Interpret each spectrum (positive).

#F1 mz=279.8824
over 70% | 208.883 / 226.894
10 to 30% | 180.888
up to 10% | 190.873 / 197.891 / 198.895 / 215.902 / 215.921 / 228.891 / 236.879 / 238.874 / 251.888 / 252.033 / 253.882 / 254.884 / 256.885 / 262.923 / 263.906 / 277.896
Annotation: Reads as inorganic or metal-containing ion. Confidence 0.80. Retention time: 17 s.

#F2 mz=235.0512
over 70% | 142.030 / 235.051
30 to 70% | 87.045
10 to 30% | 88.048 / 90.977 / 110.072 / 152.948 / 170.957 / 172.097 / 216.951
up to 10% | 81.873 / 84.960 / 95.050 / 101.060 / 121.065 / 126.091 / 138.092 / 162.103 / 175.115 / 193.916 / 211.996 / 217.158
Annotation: Fragments with one fitting formula: 95.050 C6H7O+. Retention time: 39 s.

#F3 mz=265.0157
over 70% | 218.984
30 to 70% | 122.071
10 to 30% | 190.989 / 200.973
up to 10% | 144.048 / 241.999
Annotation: Reads as metal adduct ion. Confidence 0.66. Retention time: 41 s.

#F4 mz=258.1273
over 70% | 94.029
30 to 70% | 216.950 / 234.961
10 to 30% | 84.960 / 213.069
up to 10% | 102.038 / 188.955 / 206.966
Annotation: Losses from the precursor: C2H7N to 213.069. Fragments with one fitting formula: 94.029 C5H4NO+. Retention time: 41 s.

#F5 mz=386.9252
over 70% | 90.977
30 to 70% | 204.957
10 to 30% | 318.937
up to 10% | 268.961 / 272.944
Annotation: Reads as inorganic or metal-containing ion. Confidence 0.80. Retention time: 42 s.

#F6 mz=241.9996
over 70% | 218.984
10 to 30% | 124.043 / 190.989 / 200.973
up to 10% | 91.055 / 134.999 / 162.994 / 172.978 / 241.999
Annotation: Reads as inorganic or metal-containing ion. Confidence 0.80. Retention time: 43 s.

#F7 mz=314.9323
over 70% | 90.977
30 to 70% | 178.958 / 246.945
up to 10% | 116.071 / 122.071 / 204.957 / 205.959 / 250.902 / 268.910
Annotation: Reads as inorganic or metal-containing ion. Confidence 0.80. Retention time: 43 s.

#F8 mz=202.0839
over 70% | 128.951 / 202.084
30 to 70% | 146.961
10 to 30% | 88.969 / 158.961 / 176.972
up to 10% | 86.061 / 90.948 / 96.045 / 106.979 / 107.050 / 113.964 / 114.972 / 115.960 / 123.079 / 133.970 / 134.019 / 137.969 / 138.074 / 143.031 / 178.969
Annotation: Reads as inorganic or metal-containing ion. Confidence 0.80. Retention time: 43 s.

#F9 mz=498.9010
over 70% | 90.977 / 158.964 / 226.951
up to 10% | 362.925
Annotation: Likely salt cluster ion: C7H3O10F6Na6+. Confidence 0.96. Retention time: 44 s.

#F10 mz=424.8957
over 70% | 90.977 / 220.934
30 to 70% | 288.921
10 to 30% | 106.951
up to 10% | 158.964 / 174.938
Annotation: Reads as inorganic or metal-containing ion. A better scan would help confirm this. Confidence 0.64. Retention time: 44 s.

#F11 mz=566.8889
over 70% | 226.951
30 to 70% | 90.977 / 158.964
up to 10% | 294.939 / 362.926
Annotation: Reads as inorganic or metal-containing ion. Confidence 0.80. Retention time: 45 s.

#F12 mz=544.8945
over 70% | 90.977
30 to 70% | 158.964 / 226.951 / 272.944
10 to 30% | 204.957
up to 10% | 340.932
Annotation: Reads as inorganic or metal-containing ion. Confidence 0.80. Retention time: 45 s.

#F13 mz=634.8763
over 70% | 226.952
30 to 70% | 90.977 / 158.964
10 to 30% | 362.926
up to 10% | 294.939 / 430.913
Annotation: Reads as inorganic or metal-containing ion. Confidence 0.80. Retention time: 46 s.

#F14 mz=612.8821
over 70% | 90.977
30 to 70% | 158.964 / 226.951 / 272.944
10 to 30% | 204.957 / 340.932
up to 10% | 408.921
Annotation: Reads as inorganic or metal-containing ion. Confidence 0.80. Retention time: 47 s.

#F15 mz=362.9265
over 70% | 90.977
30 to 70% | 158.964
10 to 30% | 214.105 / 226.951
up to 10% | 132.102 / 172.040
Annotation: Likely salt cluster ion: C5H5O10Na6+. Confidence 0.94. Retention time: 47 s.

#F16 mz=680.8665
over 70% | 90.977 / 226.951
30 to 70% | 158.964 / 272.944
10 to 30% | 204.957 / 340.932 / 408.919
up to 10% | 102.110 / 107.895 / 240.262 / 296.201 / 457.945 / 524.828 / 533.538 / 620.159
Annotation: Reads as inorganic or metal-containing ion. Confidence 0.80. Retention time: 48 s.

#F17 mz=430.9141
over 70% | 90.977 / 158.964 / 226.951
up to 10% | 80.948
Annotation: Likely salt cluster ion: C6H6O12Na7+. Confidence 0.84. Retention time: 48 s.

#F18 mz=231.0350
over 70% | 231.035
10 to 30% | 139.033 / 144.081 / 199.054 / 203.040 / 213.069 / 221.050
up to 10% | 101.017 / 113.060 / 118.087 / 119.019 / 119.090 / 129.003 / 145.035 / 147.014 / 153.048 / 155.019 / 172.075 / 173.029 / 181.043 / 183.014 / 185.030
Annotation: Losses from the precursor: CO to 203.040, CH2O2 to 185.030, C3H2O3 to 145.035. Retention time: 49 s.

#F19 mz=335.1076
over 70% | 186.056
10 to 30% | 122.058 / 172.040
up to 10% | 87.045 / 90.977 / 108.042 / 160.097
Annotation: Formula candidates: C12H19N2O9+ 0.23. Retention time: 49 s.

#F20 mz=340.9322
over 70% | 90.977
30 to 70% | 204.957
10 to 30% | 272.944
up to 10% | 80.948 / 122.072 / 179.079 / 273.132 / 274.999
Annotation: Reads as inorganic or metal-containing ion. Confidence 0.80. Retention time: 49 s.

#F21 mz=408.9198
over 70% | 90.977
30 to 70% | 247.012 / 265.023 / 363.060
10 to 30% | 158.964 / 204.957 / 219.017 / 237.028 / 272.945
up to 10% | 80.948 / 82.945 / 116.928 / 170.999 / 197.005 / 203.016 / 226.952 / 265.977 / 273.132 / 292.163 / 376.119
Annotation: Reads as inorganic or metal-containing ion. A better scan would help confirm this. Confidence 0.75. Retention time: 49 s.

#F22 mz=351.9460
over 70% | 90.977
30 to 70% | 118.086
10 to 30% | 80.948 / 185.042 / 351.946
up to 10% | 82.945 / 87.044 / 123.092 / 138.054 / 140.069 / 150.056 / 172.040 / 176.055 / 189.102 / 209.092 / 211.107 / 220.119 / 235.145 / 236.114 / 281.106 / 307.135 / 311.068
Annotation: Fragments with one fitting formula: 123.092 C7H11N2+, 118.086 C5H12NO2+. Retention time: 50 s.

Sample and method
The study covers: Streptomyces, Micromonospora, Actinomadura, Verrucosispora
Mass spectrometer: Q Exactive
Run details: strain: PTE-028; material: bacterial culture crude extract; extract: ethyl acetate; time: 7 days; medium: medium A1; method: Q Exactive, C18, positive mode
Data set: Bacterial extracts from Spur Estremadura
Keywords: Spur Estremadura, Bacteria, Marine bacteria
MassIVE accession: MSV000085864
